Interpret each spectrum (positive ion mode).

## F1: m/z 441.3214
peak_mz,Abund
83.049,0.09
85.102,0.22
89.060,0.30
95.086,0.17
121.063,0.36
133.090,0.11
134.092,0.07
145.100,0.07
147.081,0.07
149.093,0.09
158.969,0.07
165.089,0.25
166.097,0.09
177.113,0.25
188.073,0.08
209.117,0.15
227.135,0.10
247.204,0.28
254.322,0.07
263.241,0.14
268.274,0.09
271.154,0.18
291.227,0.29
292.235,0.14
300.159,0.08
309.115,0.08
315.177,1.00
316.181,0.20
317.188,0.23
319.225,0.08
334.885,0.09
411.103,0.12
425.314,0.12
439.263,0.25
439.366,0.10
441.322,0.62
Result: Ion formula probably C25H45O6+. Some main peaks are unassigned, so the spectrum may be mixed. RT 387 s.

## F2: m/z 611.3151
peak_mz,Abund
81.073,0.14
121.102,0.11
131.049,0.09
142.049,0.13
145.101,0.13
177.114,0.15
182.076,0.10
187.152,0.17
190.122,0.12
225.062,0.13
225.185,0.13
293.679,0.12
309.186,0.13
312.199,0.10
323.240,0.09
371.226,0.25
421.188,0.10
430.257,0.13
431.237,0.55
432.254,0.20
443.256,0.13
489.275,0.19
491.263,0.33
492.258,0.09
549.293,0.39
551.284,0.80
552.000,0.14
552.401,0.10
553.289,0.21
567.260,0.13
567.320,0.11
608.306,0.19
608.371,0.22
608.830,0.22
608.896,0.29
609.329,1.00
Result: Low-mass fragments fit 145.101 C11H13+, 142.049 C6H8NO3+. Formula: undetermined. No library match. RT 350 s.

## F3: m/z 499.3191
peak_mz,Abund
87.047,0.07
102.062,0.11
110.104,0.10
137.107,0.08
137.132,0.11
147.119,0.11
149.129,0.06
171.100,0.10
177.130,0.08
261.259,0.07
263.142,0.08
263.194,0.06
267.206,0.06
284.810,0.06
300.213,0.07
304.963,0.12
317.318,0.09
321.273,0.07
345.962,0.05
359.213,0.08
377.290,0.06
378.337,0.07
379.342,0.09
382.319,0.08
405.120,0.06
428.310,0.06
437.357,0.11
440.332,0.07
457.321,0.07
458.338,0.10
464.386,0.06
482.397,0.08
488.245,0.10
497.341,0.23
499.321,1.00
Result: Low-mass fragments fit 137.132 C10H17+, 137.107 C8H13N2+. Formula: undetermined. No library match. RT 452 s.

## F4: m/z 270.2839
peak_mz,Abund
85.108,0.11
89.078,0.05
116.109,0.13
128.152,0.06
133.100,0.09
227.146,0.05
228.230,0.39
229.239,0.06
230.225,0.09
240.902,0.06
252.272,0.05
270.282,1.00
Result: Mass differences fit H2O to 252.272. Formula: undetermined. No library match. RT 437 s.

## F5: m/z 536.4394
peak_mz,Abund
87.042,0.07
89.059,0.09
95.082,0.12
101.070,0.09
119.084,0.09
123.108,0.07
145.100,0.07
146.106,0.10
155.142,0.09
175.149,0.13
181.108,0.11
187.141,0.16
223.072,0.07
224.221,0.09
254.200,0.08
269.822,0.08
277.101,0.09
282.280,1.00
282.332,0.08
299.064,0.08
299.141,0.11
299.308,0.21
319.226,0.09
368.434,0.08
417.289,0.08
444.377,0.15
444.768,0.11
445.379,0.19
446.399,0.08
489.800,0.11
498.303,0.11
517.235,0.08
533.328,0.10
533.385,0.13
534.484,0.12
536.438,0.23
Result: Low-mass fragments fit 101.070 C4H9N2O+, 89.059 C4H9O2+. Formula: undetermined. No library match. RT 581 s.

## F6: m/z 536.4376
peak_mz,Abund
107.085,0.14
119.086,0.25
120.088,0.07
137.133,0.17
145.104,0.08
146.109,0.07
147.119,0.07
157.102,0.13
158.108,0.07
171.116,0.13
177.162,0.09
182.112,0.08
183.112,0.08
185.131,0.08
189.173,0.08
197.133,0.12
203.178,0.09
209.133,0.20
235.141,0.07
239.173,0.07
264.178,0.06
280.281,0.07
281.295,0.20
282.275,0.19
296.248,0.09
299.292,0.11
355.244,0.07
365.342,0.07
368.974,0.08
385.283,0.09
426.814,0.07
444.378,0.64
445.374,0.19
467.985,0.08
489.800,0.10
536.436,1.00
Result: Mass differences fit C3H9NO2 to 445.374. Low-mass fragments fit 171.116 C13H15+, 157.102 C12H13+, 137.133 C10H17+, 119.086 C9H11+, 107.085 C8H11+. Formula: undetermined. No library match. RT 605 s.

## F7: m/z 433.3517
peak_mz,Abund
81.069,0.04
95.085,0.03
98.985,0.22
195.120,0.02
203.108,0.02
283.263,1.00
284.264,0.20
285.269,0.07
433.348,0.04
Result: Likely 2-[2-[2-(2-hydroxyethoxy)ethoxy]ethoxy]ethyl hexadecanoate, CCCCCCCCCCCCCCCC(=O)OCCOCCOCCOCCO or a close isomer (C24H48O6, [M+H]+). Class: Fatty Acyls. (p = 0.79). RT 458 s.
Candidates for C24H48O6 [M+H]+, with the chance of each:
- 2-[2-[2-(2-hydroxyethoxy)ethoxy]ethoxy]ethyl hexadecanoate, CCCCCCCCCCCCCCCC(=O)OCCOCCOCCOCCO, p=79%
- other, p=21%

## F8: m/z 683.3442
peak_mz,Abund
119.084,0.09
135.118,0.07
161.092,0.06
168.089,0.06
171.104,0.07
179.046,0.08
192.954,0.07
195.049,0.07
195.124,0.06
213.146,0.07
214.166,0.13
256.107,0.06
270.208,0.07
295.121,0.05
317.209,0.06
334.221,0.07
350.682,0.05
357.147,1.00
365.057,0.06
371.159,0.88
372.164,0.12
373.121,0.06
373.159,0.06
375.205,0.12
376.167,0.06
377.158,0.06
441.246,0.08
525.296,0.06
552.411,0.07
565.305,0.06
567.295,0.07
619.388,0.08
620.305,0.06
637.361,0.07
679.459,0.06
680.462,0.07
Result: Low-mass fragments fit 161.092 C6H13N2O3+, 119.084 C9H11+. Formula: undetermined. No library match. RT 328 s.

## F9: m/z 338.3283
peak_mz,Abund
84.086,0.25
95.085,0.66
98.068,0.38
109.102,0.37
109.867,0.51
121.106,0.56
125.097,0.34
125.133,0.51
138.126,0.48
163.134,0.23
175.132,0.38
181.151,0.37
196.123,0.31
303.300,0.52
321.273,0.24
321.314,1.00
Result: Low-mass fragments fit 125.133 C9H17+, 125.097 C8H13O+, 109.102 C8H13+, 95.085 C7H11+. Formula: undetermined. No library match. RT 560 s.

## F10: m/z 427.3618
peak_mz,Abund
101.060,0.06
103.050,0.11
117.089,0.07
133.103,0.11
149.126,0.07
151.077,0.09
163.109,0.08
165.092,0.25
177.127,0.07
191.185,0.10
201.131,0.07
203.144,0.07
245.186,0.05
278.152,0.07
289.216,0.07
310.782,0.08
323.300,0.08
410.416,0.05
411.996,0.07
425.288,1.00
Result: Low-mass fragments fit 165.092 C10H13O2+, 103.050 C3H7N2O2+, 101.060 C5H9O2+. Formula: undetermined. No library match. RT 449 s.

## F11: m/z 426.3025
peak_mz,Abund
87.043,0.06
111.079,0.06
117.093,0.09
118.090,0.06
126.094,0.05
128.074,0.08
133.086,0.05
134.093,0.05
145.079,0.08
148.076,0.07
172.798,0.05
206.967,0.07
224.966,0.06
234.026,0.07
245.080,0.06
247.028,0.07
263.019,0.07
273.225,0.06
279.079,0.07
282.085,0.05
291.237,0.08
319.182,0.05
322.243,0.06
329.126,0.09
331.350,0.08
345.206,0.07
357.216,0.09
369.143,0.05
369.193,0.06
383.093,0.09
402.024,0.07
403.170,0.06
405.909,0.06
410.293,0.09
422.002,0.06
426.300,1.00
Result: Ion formula probably C27H40NO3+. A better scan would help confirm this. RT 240 s.

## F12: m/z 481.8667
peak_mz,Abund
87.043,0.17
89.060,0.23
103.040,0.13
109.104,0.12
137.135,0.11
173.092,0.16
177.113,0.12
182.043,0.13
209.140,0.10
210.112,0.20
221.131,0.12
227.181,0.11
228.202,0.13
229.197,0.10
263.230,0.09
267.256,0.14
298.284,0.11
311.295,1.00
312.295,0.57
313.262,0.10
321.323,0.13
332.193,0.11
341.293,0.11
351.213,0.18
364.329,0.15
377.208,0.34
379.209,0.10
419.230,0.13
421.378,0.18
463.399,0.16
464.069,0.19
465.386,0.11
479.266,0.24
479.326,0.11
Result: Low-mass fragments fit 173.092 C7H13N2O3+, 103.040 C4H7O3+, 89.060 C4H9O2+. Commonly read as 89.060 (polyethylene glycol unit), though other structures fit. Formula: undetermined. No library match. RT 475 s.

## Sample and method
Species: Homo sapiens
Acquired on: maXis
Study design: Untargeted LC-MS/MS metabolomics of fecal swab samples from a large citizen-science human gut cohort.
Material: feces
Extract: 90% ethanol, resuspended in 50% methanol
Clinical group: healthy
Title: AmericanGut3K dataset
Keywords: Fecal
